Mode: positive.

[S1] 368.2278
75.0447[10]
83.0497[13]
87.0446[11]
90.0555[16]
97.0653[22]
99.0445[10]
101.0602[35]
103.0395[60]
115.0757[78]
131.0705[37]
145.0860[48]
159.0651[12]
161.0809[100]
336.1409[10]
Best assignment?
Best ion formula, uncertain: C16H34NO8+. (p = 0.77). Retention time: 319 s.
Peak assignments: 75.0447: C3H7O2+; 83.0497: C5H7O+; 87.0446: C4H7O2+; 90.0555: C3H8NO2+; 97.0653: C6H9O+; 99.0445: C5H7O2+; 101.0602: C5H9O2+; 103.0395: C4H7O3+; 115.0757: C6H11O2+; 131.0705: C6H11O3+; 145.0860: C7H13O3+; 159.0651: C7H11O4+; 161.0809: C7H13O4+

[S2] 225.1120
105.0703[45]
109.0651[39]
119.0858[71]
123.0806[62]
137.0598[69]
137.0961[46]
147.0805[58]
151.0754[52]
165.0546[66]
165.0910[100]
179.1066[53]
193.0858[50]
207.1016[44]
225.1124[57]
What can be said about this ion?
Best ion formula, uncertain: C12H17O4+. Possibly formed in the source. (p = 0.72). Retention time: 312 s.
Peak assignments: 105.0703: C8H9+; 109.0651: C7H9O+; 119.0858: C9H11+; 123.0806: C8H11O+; 137.0598: C8H9O2+ (C4H8O2 lost); 137.0961: C9H13O+ (C3H4O3 lost); 147.0805: C10H11O+ (C2H6O3 lost); 151.0754: C9H11O2+ (C3H6O2 lost); 165.0546: C9H9O3+ (C3H8O lost); 165.0910: C10H13O2+ (C2H4O2 lost); 179.1066: C11H15O2+ (CH2O2 lost); 193.0858: C11H13O3+ (CH4O lost); 207.1016: C12H15O3+ (H2O lost); 225.1124: C12H17O4+ precursor

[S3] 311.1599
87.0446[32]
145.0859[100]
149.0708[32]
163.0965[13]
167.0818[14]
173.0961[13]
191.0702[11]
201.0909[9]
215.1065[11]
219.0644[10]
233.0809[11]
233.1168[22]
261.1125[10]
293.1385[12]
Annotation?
By mass alone: 167.0818 C8H11N2O2+, 145.0859 C7H13O3+, 87.0446 C4H7O2+. Formula: undetermined. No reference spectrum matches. Retention time: 319 s.

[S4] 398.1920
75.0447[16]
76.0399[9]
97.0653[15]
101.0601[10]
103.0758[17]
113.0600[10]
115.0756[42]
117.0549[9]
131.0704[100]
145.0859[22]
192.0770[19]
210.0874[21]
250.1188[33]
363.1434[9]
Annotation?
Best ion formula, uncertain: C18H28N3O7+. (p = 0.53). Retention time: 306 s.
Peak assignments: 75.0447: C3H7O2+; 76.0399: C2H6NO2+; 97.0653: C6H9O+; 101.0601: C5H9O2+; 103.0758: C5H11O2+; 113.0600: C6H9O2+; 115.0756: C6H11O2+; 117.0549: C5H9O3+; 131.0704: C6H11O3+; 145.0859: C7H13O3+; 192.0770: C9H10N3O2+; 210.0874: C9H12N3O3+; 250.1188: C12H16N3O3+

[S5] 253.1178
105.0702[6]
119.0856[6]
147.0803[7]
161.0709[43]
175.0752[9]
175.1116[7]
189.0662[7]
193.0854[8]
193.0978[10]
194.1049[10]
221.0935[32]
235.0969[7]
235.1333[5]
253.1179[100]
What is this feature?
Likely formula C12H16N2O4 ([M+H]+, ion C12H17N2O4+). (p = 0.80). Retention time: 329 s.
Peak assignments: 105.0702: C8H9+; 119.0856: C9H11+; 147.0803: C10H11O+; 161.0709: C9H9N2O+ (C3H8O3 lost); 175.0752: C11H11O2+ (CH6N2O2 lost); 189.0662: C10H9N2O2+ (C2H8O2 lost); 193.0978: C10H13N2O2+ (C2H4O2 lost); 194.1049: C10H14N2O2+•; 221.0935: C11H13N2O3+ (CH4O lost); 253.1179: C12H17N2O4+ precursor

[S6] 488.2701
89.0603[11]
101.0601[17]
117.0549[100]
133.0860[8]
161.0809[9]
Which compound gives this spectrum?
Likely formula C20H38O12 ([M+NH4]+, ion C20H42NO12+). Class: Carboxylic acids and derivatives. (p = 0.97). Retention time: 313 s.
Peak assignments: 89.0603: C4H9O2+; 101.0601: C5H9O2+; 117.0549: C5H9O3+; 133.0860: C6H13O3+; 161.0809: C7H13O4+
Possible structures for C20H38O12 [M+NH4]+ (probability): O=C(O)CCOCCOCCOCCOCCOCCOCCOCCOCCC(=O)O 0.30; COC(=O)COCCOCCOCCOCCOCCOCCOCCOCC(=O)OC 0.30; other 0.40

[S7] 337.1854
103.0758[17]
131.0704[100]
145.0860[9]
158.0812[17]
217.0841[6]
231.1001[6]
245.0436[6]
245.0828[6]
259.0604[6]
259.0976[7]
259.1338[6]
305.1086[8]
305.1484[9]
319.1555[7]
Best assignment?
Best ion formula, uncertain: C15H29O8+. Another ion of the same compound would help confirm this. (p = 0.87). Retention time: 333 s.
Peak assignments: 103.0758: C5H11O2+; 131.0704: C6H11O3+; 145.0860: C7H13O3+

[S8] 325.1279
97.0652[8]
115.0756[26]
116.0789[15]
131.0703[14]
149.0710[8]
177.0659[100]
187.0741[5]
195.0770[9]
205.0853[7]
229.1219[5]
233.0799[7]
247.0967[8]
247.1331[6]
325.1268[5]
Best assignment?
By mass alone: 149.0710 C8H9N2O+, 131.0703 C6H11O3+, 115.0756 C6H11O2+, 97.0652 C6H9O+. Formula: undetermined. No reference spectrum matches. Retention time: 324 s.

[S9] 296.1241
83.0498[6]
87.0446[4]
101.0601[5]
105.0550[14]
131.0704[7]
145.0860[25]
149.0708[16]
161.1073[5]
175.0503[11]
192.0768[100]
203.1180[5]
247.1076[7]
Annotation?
By mass alone: 145.0860 C7H13O3+, 131.0704 C6H11O3+, 105.0550 C4H9O3+, 83.0498 C5H7O+. Formula: undetermined. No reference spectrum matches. Retention time: 313 s.

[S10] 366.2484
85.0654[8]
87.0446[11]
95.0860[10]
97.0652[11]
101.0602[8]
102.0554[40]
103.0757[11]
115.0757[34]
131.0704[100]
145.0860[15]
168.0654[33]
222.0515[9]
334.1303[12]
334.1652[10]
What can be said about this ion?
Best ion formula, uncertain: C17H36NO7+. (p = 0.86). Retention time: 334 s.
Peak assignments: 85.0654: C5H9O+; 87.0446: C4H7O2+; 95.0860: C7H11+; 97.0652: C6H9O+; 101.0602: C5H9O2+; 102.0554: C4H8NO2+; 103.0757: C5H11O2+; 115.0757: C6H11O2+; 131.0704: C6H11O3+; 145.0860: C7H13O3+; 168.0654: C8H10NO3+

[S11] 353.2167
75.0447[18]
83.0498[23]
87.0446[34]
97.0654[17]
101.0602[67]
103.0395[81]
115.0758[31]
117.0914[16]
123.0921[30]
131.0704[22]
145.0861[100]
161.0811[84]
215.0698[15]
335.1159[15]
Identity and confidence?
Likely formula C16H32O8 ([M+H]+, ion C16H33O8+). (p = 0.74). Retention time: 314 s.
Peak assignments: 75.0447: C3H7O2+; 83.0498: C5H7O+; 87.0446: C4H7O2+; 97.0654: C6H9O+; 101.0602: C5H9O2+; 103.0395: C4H7O3+; 115.0758: C6H11O2+; 117.0914: C6H13O2+; 131.0704: C6H11O3+; 145.0861: C7H13O3+; 161.0811: C7H13O4+

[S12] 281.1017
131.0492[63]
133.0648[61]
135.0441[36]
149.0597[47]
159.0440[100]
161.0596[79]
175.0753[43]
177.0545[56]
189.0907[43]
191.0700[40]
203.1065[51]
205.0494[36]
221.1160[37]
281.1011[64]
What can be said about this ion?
Mass differences fit C5H8O4 to 149.0597, C6H10O4 to 135.0441. By mass alone: 133.0648 C9H9O+, 131.0492 C9H7O+. Formula: undetermined. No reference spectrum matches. Retention time: 328 s.

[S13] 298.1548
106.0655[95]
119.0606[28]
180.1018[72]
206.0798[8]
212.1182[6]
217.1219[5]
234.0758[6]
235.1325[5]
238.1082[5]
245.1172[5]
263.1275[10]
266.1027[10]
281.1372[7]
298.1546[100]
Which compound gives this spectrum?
Likely formula C17H19N3O2 ([M+H]+, ion C17H20N3O2+). (p = 0.81). Retention time: 328 s.
Peak assignments: 106.0655: C7H8N+; 119.0606: C7H7N2+; 180.1018: C10H14NO2+; 212.1182: C13H14N3+ (C4H6O2 lost); 298.1546: C17H20N3O2+ precursor

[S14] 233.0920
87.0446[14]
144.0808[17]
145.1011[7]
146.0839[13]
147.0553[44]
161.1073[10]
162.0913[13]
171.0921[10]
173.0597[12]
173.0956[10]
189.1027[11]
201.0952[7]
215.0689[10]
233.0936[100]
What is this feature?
Likely formula C12H12N2O3 ([M+H]+, ion C12H13N2O3+). (p = 0.71). Retention time: 311 s.
Peak assignments: 87.0446: C4H7O2+; 144.0808: C10H10N+ (C2H3NO3 lost); 145.1011: C11H13+ (CN2O3 lost); 146.0839: C9H10N2+•; 147.0553: C8H7N2O+ (C4H6O2 lost); 161.1073: C10H13N2+ (C2O3 lost); 162.0913: C10H12NO+ (C2HNO2 lost); 171.0921: C11H11N2+ (CH2O3 lost); 173.0597: C11H9O2+ (CH4N2O lost); 189.1027: C11H13N2O+ (CO2 lost); 233.0936: C12H13N2O3+ precursor
Possible structures for C12H12N2O3 [M+H]+ (probability): Oxabetrinil, N#CC(=NOCC1OCCO1)c1ccccc1 0.15; other 0.85

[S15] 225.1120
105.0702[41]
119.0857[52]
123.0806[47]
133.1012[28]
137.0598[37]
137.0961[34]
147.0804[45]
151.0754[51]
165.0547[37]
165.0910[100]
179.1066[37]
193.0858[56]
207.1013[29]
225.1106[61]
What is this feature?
Mass differences fit H2O to 207.1013, CH4O to 193.0858, CH2O2 to 179.1066, C2H4O2 to 165.0910. By mass alone: 137.0961 C9H13O+, 133.1012 C10H13+, 123.0806 C8H11O+, 119.0857 C9H11+, 105.0702 C8H9+. Formula: undetermined. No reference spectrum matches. Retention time: 335 s.

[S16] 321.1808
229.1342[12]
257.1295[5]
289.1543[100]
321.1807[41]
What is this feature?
Best ion formula, uncertain: C17H25N2O4+. The call may need more than this one scan. Retention time: 310 s.

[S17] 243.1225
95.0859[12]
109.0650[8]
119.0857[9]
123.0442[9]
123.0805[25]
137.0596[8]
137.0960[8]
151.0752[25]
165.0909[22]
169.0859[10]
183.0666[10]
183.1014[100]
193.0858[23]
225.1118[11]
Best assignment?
Likely formula C12H18O5 ([M+H]+, ion C12H19O5+). (p = 0.85). Retention time: 330 s.
Peak assignments: 95.0859: C7H11+; 109.0650: C7H9O+; 119.0857: C9H11+; 123.0442: C7H7O2+; 123.0805: C8H11O+; 137.0596: C8H9O2+; 137.0960: C9H13O+; 151.0752: C9H11O2+ (C3H8O3 lost); 165.0909: C10H13O2+ (C2H6O3 lost); 169.0859: C9H13O3+ (C3H6O2 lost); 183.0666: C9H11O4+ (C3H8O lost); 183.1014: C10H15O3+ (C2H4O2 lost); 193.0858: C11H13O3+ (CH6O2 lost)

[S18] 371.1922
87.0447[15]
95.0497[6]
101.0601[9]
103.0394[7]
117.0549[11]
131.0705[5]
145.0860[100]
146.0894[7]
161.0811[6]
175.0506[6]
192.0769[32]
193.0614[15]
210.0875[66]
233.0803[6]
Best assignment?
By mass alone: 161.0811 C7H13O4+, 145.0860 C7H13O3+, 131.0705 C6H11O3+, 117.0549 C5H9O3+, 103.0394 C4H7O3+, 101.0601 C5H9O2+, 95.0497 C6H7O+, 87.0447 C4H7O2+. Tentative formulas, best first: C16H27N4O6+ 0.41. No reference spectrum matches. Retention time: 314 s.

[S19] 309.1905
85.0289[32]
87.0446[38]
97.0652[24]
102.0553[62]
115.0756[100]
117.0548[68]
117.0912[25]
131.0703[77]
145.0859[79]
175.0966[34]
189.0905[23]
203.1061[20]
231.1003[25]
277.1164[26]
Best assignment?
Best ion formula, uncertain: C14H29O7+. Another ion of the same compound would help confirm this. (p = 0.73). Retention time: 307 s.
Peak assignments: 85.0289: C4H5O2+; 87.0446: C4H7O2+; 97.0652: C6H9O+; 115.0756: C6H11O2+; 117.0548: C5H9O3+; 117.0912: C6H13O2+; 131.0703: C6H11O3+; 145.0859: C7H13O3+; 175.0966: C8H15O4+

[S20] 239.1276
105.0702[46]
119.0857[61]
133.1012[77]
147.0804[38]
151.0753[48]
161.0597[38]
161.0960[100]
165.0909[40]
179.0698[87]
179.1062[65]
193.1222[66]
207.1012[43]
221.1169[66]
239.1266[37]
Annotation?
Likely formula C13H18O4 ([M+H]+, ion C13H19O4+). (p = 0.80). Retention time: 307 s.
Peak assignments: 105.0702: C8H9+; 119.0857: C9H11+; 133.1012: C10H13+; 147.0804: C10H11O+ (C3H8O3 lost); 151.0753: C9H11O2+ (C4H8O2 lost); 161.0597: C10H9O2+ (C3H10O2 lost); 161.0960: C11H13O+ (C2H6O3 lost); 165.0909: C10H13O2+ (C3H6O2 lost); 193.1222: C12H17O2+ (CH2O2 lost); 207.1012: C12H15O3+ (CH4O lost); 221.1169: C13H17O3+ (H2O lost); 239.1266: C13H19O4+ precursor

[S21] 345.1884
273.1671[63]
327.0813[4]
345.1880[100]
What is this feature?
Likely formula C15H30O7 ([M+Na]+, ion C15H30NaO7+). A better scan would help confirm this. (p = 0.89). Retention time: 325 s.
Peak assignments: 273.1671: C12H26NaO5+ (C3H4O2 lost); 345.1880: C15H30NaO7+ precursor
Possible structures for C15H30O7 [M+Na]+ (probability): CCCCOCCOCCOCCOCCOCCC(=O)O 0.09; CC(O)COC(C)COC(C)COC(C)COCCC(=O)O 0.09; CC(O)COC(C)COC(C)COC(C)COC(C)C(=O)O (in silico) 0.06; other 0.76

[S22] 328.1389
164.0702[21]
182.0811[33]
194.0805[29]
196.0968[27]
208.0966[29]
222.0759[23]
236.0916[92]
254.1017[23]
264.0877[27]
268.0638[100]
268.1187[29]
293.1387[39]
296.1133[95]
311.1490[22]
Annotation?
Composition C15H22NO7+; not identified further. (p = 1.00). Retention time: 315 s.
Peak assignments: 164.0702: C9H10NO2+; 182.0811: C9H12NO3+; 196.0968: C10H14NO3+; 208.0966: C11H14NO3+; 222.0759: C11H12NO4+; 236.0916: C12H14NO4+ (C3H8O3 lost); 264.0877: C13H14NO5+ (C2H8O2 lost); 268.1187: C13H18NO5+ (C2H4O2 lost); 296.1133: C14H18NO6+ (CH4O lost)

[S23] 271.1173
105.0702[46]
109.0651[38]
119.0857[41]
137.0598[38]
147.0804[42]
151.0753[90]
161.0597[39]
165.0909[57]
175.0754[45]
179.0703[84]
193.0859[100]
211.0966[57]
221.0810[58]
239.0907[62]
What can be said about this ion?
Mass differences fit C2H4O2 to 211.0966, C6H10O5 to 109.0651. By mass alone: 119.0857 C9H11+, 109.0651 C7H9O+, 105.0702 C8H9+. Formula: undetermined. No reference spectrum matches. Retention time: 306 s.

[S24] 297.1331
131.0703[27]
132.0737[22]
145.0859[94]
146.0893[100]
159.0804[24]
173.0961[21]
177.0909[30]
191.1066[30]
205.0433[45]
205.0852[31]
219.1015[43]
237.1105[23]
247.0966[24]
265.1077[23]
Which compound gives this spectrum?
Likely formula C15H20O6 ([M+H]+, ion C15H21O6+). (p = 0.88). Retention time: 333 s.
Peak assignments: 131.0703: C6H11O3+; 145.0859: C7H13O3+; 159.0804: C11H11O+; 173.0961: C12H13O+; 177.0909: C11H13O2+; 191.1066: C12H15O2+; 219.1015: C13H15O3+ (C2H6O3 lost); 247.0966: C14H15O4+ (CH6O2 lost); 265.1077: C14H17O5+ (CH4O lost)

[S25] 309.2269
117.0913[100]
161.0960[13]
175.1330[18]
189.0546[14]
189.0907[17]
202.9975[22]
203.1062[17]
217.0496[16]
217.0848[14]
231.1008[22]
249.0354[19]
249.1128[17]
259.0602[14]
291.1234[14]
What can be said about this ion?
Tentatively PPG (5), CC(O)COC(C)COC(C)COC(C)COC(C)CO or a related isomer (C15H32O6, [M+H]+). Some main peaks are unassigned, so the spectrum may be mixed. Retention time: 332 s.

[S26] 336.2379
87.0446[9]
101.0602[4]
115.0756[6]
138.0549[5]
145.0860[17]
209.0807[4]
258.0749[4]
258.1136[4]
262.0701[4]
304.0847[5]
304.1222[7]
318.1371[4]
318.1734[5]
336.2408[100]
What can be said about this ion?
Composition C16H34NO6+; not identified further. A better scan would help confirm this. (p = 0.95). Retention time: 319 s.
Peak assignments: 87.0446: C4H7O2+; 101.0602: C5H9O2+; 115.0756: C6H11O2+; 145.0860: C7H13O3+; 336.2408: C16H34NO6+ precursor

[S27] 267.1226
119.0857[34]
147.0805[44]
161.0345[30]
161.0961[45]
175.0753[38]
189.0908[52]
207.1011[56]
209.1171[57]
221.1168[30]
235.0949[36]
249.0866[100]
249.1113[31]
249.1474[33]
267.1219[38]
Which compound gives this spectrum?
Composition C14H19O5+; not identified further. (p = 0.99). Retention time: 309 s.
Peak assignments: 119.0857: C9H11+; 147.0805: C10H11O+; 161.0961: C11H13O+; 175.0753: C11H11O2+ (C3H8O3 lost); 189.0908: C12H13O2+ (C2H6O3 lost); 209.1171: C12H17O3+ (C2H2O2 lost); 267.1219: C14H19O5+ precursor

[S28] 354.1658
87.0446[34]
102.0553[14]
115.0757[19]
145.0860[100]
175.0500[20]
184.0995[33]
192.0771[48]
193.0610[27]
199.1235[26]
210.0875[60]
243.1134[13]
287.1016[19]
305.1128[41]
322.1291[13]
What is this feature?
By mass alone: 145.0860 C7H13O3+, 115.0757 C6H11O2+, 102.0553 C4H8NO2+, 87.0446 C4H7O2+. Tentative formulas, best first: C16H24N3O6+ 0.45. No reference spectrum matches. Retention time: 310 s.

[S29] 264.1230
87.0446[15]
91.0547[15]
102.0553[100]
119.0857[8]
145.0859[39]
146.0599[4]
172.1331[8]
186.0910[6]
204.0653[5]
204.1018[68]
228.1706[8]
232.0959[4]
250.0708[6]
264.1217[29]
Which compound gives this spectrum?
Likely formula C14H17NO4 ([M+H]+, ion C14H18NO4+). (p = 0.71). Retention time: 310 s.
Peak assignments: 87.0446: C4H7O2+; 91.0547: C7H7+; 102.0553: C4H8NO2+; 119.0857: C9H11+; 145.0859: C7H13O3+; 146.0599: C9H8NO+; 186.0910: C12H12NO+ (C2H6O3 lost); 204.0653: C11H10NO3+ (C3H8O lost); 204.1018: C12H14NO2+ (C2H4O2 lost); 264.1217: C14H18NO4+ precursor

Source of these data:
Source given for the study: environmental samples
Mass spectrometer: Q Exactive
Preparation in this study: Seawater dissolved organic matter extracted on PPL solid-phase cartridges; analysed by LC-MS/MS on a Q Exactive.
Run details: material: seawater dissolved organic matter (PPL extract); setting: coastal survey (MBHUI); extract: PPL solid phase extraction
Dataset: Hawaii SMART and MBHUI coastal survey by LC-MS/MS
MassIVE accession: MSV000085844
